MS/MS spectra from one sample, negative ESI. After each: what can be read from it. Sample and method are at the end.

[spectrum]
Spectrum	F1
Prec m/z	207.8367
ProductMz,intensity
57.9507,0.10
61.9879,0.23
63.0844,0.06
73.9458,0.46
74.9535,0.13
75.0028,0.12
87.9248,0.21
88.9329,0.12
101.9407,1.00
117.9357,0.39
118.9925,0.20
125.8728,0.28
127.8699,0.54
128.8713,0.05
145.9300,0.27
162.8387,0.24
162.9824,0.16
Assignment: Likely inorganic or metal-containing ion. Confidence 0.80. The spectrum may be mixed. Eluted at 3.1 min. CE 35.

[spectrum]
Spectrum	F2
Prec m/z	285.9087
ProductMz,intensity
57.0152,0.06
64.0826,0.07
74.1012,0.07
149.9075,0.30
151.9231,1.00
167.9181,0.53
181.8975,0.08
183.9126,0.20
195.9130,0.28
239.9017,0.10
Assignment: Likely inorganic or metal-containing ion. Confidence 0.80. Eluted at 3.1 min. CE 35.

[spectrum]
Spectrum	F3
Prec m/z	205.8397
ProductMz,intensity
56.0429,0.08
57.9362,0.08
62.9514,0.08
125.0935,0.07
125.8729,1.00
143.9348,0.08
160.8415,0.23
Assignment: Likely inorganic or metal-containing ion. A better scan would help confirm this. Confidence 0.78. Eluted at 3.1 min. CE 35.

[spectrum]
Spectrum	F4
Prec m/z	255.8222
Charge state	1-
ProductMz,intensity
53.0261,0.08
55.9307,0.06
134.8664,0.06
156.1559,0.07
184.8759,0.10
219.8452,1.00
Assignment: Likely inorganic or metal-containing ion. Confidence 0.65. Eluted at 3.1 min. CE 35.

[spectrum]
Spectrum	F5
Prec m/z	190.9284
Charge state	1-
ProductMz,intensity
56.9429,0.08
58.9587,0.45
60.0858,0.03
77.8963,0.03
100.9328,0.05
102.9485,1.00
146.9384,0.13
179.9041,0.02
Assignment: Likely inorganic or metal-containing ion. Confidence 0.80. Eluted at 3.1 min. CE 35.

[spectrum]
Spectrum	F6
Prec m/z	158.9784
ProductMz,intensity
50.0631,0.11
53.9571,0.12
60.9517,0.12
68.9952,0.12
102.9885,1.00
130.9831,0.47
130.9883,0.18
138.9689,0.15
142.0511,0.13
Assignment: Reads as magnesium adduct ion (MgC3H3O6-). A better scan would help confirm this. Confidence 0.84. Eluted at 3.1 min. CE 35.

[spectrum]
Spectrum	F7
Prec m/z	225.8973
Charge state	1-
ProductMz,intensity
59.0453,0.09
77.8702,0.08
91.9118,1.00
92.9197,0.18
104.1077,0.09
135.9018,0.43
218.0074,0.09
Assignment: Likely inorganic or metal-containing ion. Confidence 0.80. Eluted at 3.1 min. CE 35.

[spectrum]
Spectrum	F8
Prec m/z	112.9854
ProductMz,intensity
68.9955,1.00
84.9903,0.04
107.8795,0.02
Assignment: [M-H]- of C2HF3O2, probably Trifluoroacetic acid, O=C(O)C(F)(F)F. Class: Carboxylic acids and derivatives. Confidence 0.77. Eluted at 3.1 min. CE 35.
Possible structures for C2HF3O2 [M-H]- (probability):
  Trifluoroacetic acid, O=C(O)C(F)(F)F: 0.77
  none of these: 0.23
Peaks:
  68.9955 CF3- loss of CO2

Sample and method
Organism: Vibrio cholerae
Acquired on: Thermo Fusion Orbitrap
Genotype: wild type
Material: bacterial cells
Strain: N16961 background
Method: rp neg
Sample metadata: sample source: Bacterial origin
Dataset: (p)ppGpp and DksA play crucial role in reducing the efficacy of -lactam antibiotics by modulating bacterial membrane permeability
